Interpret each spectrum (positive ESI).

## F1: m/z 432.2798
m/z 89.0596=1.000 "C4H9O2+" / 133.0859=0.919 "C6H13O3+" / 177.1121=0.298 "C8H17O4+" / 415.2531=0.274 "C18H39O10+ (NH3 lost)" / 221.1381=0.056 "C10H21O5+" / 87.0441=0.050 "C4H7O2+" / 371.2270=0.034 / 131.0703=0.029 / 327.2011=0.028 / 283.1749=0.024 / 107.0703=0.018 / 239.1488=0.015 / 175.0964=0.015 / 73.0648=0.012 / 432.2793=0.011 "precursor" / 265.1641=0.010.
Result: Likely Nonaethylene glycol, OCCOCCOCCOCCOCCOCCOCCOCCOCCO (C18H38O10, [M+NH4]+). Class: Organooxygen compounds. RT 553 s.
Possible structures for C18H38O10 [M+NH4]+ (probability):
Nonaethylene glycol, OCCOCCOCCOCCOCCOCCOCCOCCOCCO, p=0.88
none of these, p=0.12

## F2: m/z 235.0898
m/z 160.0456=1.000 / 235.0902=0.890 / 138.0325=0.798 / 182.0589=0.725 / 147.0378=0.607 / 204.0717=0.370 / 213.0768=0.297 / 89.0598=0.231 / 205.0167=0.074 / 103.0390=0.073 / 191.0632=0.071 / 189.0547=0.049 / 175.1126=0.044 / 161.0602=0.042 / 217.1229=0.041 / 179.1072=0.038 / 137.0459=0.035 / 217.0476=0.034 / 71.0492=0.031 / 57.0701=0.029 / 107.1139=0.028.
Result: No annotation. RT 554 s.

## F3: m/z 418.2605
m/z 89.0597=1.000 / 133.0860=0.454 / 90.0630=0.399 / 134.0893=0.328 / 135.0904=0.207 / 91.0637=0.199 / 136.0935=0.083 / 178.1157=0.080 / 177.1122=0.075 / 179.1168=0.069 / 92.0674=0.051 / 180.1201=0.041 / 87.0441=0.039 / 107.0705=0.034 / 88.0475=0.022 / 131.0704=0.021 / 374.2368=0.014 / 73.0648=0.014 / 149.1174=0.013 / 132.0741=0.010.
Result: Small ions: 133.0860 C6H13O3+, 89.0597 C4H9O2+. RT 555 s.

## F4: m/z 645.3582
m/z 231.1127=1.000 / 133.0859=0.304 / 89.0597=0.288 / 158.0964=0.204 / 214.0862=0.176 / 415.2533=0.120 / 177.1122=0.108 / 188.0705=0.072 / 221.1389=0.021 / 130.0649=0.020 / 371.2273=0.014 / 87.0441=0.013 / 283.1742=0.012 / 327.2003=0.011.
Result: Small ions: 158.0964 C11H12N+, 133.0859 C6H13O3+, 89.0597 C4H9O2+. Candidate ion formulas, none certain: C31H53N2O12+, score 0.30. RT 555 s.

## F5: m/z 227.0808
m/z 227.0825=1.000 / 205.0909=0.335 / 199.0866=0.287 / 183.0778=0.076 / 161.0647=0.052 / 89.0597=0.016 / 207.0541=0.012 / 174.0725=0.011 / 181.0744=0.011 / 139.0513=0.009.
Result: Tentative composition C13H11N2O2+. This scan alone may not settle the call. RT 556 s.

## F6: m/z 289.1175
m/z 216.1018=1.000 "C13H14NO2+ (C2H3NO2 lost)" / 272.0915=0.557 "C15H14NO4+ (NH3 lost)" / 289.1181=0.227 "precursor" / 170.0965=0.158 "C12H12N+" / 188.0704=0.112 "C11H10NO2+" / 180.0808=0.099 "C13H10N+" / 210.0912=0.076 "C14H12NO+ (CH5NO3 lost)" / 226.0857=0.059 "C14H12NO2+ (CH5NO2 lost)" / 114.0549=0.047 "C5H8NO2+" / 130.0647=0.039 / 198.0911=0.037 / 212.0703=0.035 / 243.1136=0.032 / 225.1017=0.030 / 182.0970=0.022 / 254.0805=0.021 / 243.0795=0.020 / 168.0803=0.017 / 146.0599=0.017 / 228.1025=0.013 / 172.0426=0.012 / 74.0237=0.012.
Result: [M+H]+ of C15H16N2O4; best candidate, uncertain: O=C(O)CCC1NC(C(=O)O)Cc2c1[nH]c1ccccc21. Class: Harmala alkaloids. RT 557 s.
Possible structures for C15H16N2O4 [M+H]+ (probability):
O=C(O)CCC1NC(C(=O)O)Cc2c1[nH]c1ccccc21, p=0.59
O=C(O)CCC1(C(=O)O)NCCc2c1[nH]c1ccccc21, p=0.04
none of these, p=0.37

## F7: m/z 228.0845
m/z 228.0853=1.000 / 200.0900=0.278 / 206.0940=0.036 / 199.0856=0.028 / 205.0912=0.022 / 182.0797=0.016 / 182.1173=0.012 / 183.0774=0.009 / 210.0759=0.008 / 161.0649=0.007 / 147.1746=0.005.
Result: Tentative composition C13H11N2O2+. What was isolated is the M+1 isotope of that ion. RT 557 s.

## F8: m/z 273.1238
m/z 255.1125=1.000 "C15H15N2O2+ (H2O lost)" / 273.1231=0.269 "precursor" / 209.1072=0.123 "C14H13N2+ (CH2O2 + H2O lost)".
Result: Tentative composition C15H17N2O3+. RT 558 s.
Possible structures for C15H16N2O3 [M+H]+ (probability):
2-morpholin-4-yl-5-pyrrol-1-ylbenzoic acid, O=C(O)c1cc(-n2cccc2)ccc1N1CCOCC1, p=0.22
none of these, p=0.78

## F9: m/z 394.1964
m/z 201.1233=1.000 "C9H17N2O3+" / 72.0808=0.750 "C4H10N+" / 229.1180=0.655 "C10H17N2O4+" / 277.1182=0.333 "C14H17N2O4+" / 166.0862=0.170 "C9H12NO2+" / 102.0552=0.126 "C4H8NO2+" / 86.0963=0.085 "C5H12N+" / 231.1126=0.072 "C13H15N2O2+" / 120.0806=0.070 "C8H10N+" / 295.1285=0.066 "C14H19N2O5+ (C5H9NO lost)" / 136.0759=0.063 "C8H10NO+" / 249.1590=0.059 "C14H21N2O2+" / 183.1125=0.038 / 55.0546=0.034 / 70.0652=0.021 / 80.0794=0.020 / 57.0523=0.019 / 84.0806=0.019 / 65.9517=0.018.
Result: Tentatively Val-Glu-Phe, CC(C)C(N)C(=O)NC(CCC(=O)O)C(=O)NC(Cc1ccccc1)C(=O)O or a related isomer (C19H27N3O6, [M+H]+). Class: Carboxylic acids and derivatives. RT 559 s.
Possible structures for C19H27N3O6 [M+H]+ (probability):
Val-Glu-Phe, CC(C)C(N)C(=O)NC(CCC(=O)O)C(=O)NC(Cc1ccccc1)C(=O)O, p=0.69
none of these, p=0.31

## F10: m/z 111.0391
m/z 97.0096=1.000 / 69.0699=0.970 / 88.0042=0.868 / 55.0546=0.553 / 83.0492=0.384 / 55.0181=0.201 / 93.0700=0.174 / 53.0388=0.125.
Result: Not annotated. RT 559 s.

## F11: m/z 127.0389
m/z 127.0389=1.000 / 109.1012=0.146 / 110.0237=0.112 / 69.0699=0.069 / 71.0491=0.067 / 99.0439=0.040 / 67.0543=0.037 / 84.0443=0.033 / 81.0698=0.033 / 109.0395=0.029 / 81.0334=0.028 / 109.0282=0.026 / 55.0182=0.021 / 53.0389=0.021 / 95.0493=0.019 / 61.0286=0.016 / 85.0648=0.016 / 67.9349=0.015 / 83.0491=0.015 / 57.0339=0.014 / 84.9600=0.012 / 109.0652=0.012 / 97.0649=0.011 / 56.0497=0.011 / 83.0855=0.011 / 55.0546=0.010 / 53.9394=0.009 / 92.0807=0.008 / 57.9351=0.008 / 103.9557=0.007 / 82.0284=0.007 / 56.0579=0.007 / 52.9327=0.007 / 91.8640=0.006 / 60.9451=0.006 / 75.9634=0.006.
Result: The ion is C6H7O3+. This scan alone may not settle the call. RT 562 s.

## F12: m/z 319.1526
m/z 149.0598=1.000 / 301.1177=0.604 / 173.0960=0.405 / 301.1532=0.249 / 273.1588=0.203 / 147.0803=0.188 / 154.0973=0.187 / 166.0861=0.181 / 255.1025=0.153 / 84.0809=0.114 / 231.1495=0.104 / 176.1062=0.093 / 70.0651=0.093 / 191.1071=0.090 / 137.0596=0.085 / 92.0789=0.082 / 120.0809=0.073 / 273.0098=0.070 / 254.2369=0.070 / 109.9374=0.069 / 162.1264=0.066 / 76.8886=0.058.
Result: Losses from the precursor: C6H10O4 to 173.0960. Small ions: 154.0973 C7H12N3O+, 120.0809 C8H10N+, 84.0809 C5H10N+, 70.0651 C4H8N+. RT 562 s.

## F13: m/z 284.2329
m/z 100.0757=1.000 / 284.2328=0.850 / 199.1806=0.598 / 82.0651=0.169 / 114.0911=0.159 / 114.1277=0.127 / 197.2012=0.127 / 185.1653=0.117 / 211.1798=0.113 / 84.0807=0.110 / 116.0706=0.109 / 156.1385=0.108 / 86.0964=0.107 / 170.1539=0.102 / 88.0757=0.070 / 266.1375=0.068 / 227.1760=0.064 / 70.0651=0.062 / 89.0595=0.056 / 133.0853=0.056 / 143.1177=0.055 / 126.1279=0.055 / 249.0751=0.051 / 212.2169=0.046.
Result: Candidate ion formulas, none certain: C15H30N3O2+, score 0.52. The first would be C15H29N3O2 as [M+H]+. Assuming C15H30N3O2+: peaks explained: 227.1760 C12H23N2O2+, 211.1798 C12H23N2O+, 199.1806 C11H23N2O+, 197.2012 C12H25N2+, 185.1653 C10H21N2O+, 170.1539 C10H20NO+, 156.1385 C9H18NO+, 143.1177 C7H15N2O+, 126.1279 C8H16N+, 116.0706 C5H10NO2+, 114.1277 C7H16N+, 114.0911 C6H12NO+, 100.0757 C5H10NO+, 88.0757 C4H10NO+, 86.0964 C5H12N+, 84.0807 C5H10N+, 82.0651 C5H8N+, 70.0651 C4H8N+. RT 562 s.

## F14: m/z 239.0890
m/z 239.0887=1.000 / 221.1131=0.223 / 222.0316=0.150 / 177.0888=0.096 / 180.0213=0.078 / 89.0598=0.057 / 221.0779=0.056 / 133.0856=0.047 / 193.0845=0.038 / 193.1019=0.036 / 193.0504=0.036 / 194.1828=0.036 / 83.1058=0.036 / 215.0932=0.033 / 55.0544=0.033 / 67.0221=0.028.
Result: Tentative composition C10H16NaO5+. This ion alone may not settle the call. RT 563 s.

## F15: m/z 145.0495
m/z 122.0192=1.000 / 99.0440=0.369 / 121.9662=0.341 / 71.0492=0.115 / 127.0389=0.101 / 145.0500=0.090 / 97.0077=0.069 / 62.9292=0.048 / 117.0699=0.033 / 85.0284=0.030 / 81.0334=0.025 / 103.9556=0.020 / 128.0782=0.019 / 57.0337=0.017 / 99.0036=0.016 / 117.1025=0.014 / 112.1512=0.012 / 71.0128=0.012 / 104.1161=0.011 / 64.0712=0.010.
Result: The ion is C6H9O4+. Much of the strong signal is not assigned to this ion. RT 564 s.

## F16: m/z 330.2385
m/z 171.1491=1.000 "C9H19N2O+" / 72.0808=0.682 "C4H10N+" / 199.1441=0.554 "C10H19N2O2+" / 231.1701=0.134 "C11H23N2O3+ (C5H9NO lost)" / 86.0963=0.033 / 98.0965=0.028 / 132.1022=0.022 / 84.0806=0.016 / 55.0546=0.014 / 253.7799=0.012 / 124.0752=0.011 / 72.8934=0.010.
Result: C16H32N3O4+; most likely C16H31N3O4 as [M+H]+. No structure assigned. RT 565 s.
Possible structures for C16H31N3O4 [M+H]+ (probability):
Val-Val-Leu, CC(C)CC(NC(=O)C(NC(=O)C(N)C(C)C)C(C)C)C(=O)O, p=0.29
Val-Val-Ile, CCC(C)C(NC(=O)C(NC(=O)C(N)C(C)C)C(C)C)C(=O)O, p=0.18
none of these, p=0.53

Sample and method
Sample origin: Homo sapiens
Sample metadata: treatment: vegan diet; extract: wet; method: LC-MS/MS positive, data-dependent MS2 setting IE0; material: stool
Study: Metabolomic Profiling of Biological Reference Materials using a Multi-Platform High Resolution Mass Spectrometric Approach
